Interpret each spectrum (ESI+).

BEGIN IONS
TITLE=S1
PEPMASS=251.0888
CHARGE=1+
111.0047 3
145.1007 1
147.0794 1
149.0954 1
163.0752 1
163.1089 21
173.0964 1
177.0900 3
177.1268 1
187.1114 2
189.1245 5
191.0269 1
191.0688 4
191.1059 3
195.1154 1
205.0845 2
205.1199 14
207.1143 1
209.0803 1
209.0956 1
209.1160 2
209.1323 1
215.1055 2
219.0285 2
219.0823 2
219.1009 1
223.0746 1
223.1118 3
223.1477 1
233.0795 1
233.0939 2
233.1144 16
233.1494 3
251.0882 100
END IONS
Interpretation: Tentative composition C11H16NaO5+. This ion alone may not settle the call. It comes off at 276 s.

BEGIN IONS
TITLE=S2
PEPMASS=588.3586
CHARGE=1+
87.0435 8 C4H7O2+
89.0592 37 C4H9O2+
99.0428 5 C5H7O2+
101.0585 5 C5H9O2+
103.0383 6 C4H7O3+
113.0589 9 C6H9O2+
133.0853 40 C6H13O3+
139.0742 6 C8H11O2+
153.0901 11 C9H13O2+
155.1059 6 C9H15O2+
157.0855 48 C8H13O3+
165.0902 7 C10H13O2+
171.1010 62 C9H15O3+
173.0799 15 C8H13O4+
177.1114 10 C8H17O4+
183.1008 8 C10H15O3+
183.1365 5 C11H19O2+
184.0719 13 C9H12O4+•
185.1161 7 C10H17O3+
207.1007 5 C12H15O3+
209.1168 7 C12H17O3+
215.1266 6 C11H19O4+
227.1267 32 C12H19O4+
230.0806 5 C13H12NO3+
245.1373 100 C12H21O5+
271.1519 9 C14H23O5+
315.1785 7 C16H27O6+
END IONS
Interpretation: Tentative composition C26H54NO13+. Confidence 0.55. It comes off at 314 s.

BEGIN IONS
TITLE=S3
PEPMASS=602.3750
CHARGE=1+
59.0522 6
59.0730 7
65.9982 6
71.0205 6
103.0389 6 C4H7O3+
125.8616 6
133.0858 12 C6H13O3+
167.1066 8 C10H15O2+
185.1171 100 C10H17O3+
194.8191 6
259.1533 39 C13H23O5+
287.2006 7
321.1219 6
381.3656 7
387.6600 7
486.3702 10
577.2295 7
END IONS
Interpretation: C27H56NO13+; most likely C27H52O13 as [M+NH4]+. No structure assigned. This scan alone may not settle the call. Confidence 0.85. It comes off at 340 s.
Ranked candidates for C27H52O13 [M+NH4]+: C#CCOCCOCCOCCOCCOCCOCCOCCOCCOCCOCCOCCOCCO, p=14%; CC(=O)CCCCC(=O)OCCOCCOCCOCCOCCOCCOCCOCCOCCOCCO (in silico), p=10%; CC(C)=CC(=O)OCCOCCOCCOCCOCCOCCOCCOCCOCCOCCOCCO, p=5%; CC=C(C)C(=O)OCCOCCOCCOCCOCCOCCOCCOCCOCCOCCOCCO, p=4%; other, p=67%

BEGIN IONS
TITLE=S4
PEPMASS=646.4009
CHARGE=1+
89.0593 11 C4H9O2+
103.0384 6 C4H7O3+
133.0855 13 C6H13O3+
167.1062 7 C10H15O2+
185.1167 100 C10H17O3+
229.1429 8 C12H21O4+
259.1533 45 C13H23O5+
END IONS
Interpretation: C29H60NO14+; most likely C29H56O14 as [M+NH4]+. No structure assigned. This scan alone may not settle the call. Confidence 0.84. It comes off at 347 s.
Ranked candidates for C29H56O14 [M+NH4]+: C#CCOCCOCCOCCOCCOCCOCCOCCOCCOCCOCCOCCOCCOCCO, p=13%; other, p=87%

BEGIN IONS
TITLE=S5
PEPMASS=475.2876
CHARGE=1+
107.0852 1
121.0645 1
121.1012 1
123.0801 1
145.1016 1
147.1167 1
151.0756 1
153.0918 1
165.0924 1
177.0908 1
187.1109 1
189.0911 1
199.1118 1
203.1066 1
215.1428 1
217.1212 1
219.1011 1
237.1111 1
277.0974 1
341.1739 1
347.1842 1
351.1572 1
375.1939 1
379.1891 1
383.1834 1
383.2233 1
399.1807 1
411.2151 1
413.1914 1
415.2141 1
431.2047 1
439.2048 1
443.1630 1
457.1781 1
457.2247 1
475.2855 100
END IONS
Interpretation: Tentative composition C28H43O4S+. It comes off at 404 s.

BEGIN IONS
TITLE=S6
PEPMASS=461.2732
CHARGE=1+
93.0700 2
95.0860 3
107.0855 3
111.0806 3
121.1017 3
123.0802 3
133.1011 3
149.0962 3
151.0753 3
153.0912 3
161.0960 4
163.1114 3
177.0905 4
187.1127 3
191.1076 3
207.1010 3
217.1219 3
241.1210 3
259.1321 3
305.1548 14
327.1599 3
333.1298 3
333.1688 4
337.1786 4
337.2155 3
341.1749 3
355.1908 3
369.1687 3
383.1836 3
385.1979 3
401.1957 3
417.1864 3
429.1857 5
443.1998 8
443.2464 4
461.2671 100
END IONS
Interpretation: Small ions: 163.1114 C11H15O+, 133.1011 C10H13+, 123.0802 C8H11O+, 107.0855 C8H11+, 93.0700 C7H9+. It comes off at 422 s.

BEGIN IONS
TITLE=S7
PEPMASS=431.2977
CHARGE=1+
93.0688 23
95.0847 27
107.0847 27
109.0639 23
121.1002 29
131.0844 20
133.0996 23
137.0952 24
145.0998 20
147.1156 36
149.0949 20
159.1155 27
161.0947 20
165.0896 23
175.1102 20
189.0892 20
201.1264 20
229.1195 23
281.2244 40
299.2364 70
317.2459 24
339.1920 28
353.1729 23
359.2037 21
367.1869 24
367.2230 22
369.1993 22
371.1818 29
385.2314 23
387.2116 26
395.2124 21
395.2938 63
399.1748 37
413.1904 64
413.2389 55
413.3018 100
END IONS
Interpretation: Small ions: 147.1156 C11H15+, 137.0952 C9H13O+, 121.1002 C9H13+, 109.0639 C7H9O+, 107.0847 C8H11+, 95.0847 C7H11+. It comes off at 441 s.

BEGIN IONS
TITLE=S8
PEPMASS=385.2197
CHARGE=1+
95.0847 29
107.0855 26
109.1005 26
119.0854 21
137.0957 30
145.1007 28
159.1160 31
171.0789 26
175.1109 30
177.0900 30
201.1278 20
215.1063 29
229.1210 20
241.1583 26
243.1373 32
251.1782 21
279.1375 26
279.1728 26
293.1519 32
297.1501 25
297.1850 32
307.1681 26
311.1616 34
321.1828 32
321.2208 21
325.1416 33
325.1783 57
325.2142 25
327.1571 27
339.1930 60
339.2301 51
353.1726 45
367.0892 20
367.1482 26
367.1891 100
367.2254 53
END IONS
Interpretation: Small ions: 159.1160 C12H15+, 145.1007 C11H13+, 137.0957 C9H13O+, 119.0854 C9H11+, 109.1005 C8H13+, 107.0855 C8H11+, 95.0847 C7H11+. It comes off at 483 s.

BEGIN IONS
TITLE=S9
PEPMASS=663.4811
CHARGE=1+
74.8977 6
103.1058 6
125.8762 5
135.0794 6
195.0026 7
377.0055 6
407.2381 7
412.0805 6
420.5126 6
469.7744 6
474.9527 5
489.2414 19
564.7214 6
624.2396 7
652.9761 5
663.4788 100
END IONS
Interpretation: Tentative composition C37H68NaO8+. This ion alone may not settle the call. It comes off at 530 s.

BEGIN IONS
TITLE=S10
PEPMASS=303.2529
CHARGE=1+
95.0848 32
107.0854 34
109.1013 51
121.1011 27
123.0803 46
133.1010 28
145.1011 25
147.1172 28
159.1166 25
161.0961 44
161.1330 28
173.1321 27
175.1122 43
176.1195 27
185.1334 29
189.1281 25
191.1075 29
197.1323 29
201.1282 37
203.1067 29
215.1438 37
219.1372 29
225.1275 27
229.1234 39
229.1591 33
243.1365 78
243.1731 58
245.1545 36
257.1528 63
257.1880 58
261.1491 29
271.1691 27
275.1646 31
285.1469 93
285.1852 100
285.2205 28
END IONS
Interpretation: The ion is C17H35O4+. This ion alone may not settle the call. It comes off at 539 s.

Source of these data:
Source given for the study: environmental samples
Instrument: LTQ Orbitrap Elite
Method: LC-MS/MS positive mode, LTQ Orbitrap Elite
Site: Imperial Beach
Extract: PPL solid-phase extraction
Latitude and longitude as deposited: 32.58 N, 117.14 W
Material: seawater or river water
Setting: pier ocean water
Data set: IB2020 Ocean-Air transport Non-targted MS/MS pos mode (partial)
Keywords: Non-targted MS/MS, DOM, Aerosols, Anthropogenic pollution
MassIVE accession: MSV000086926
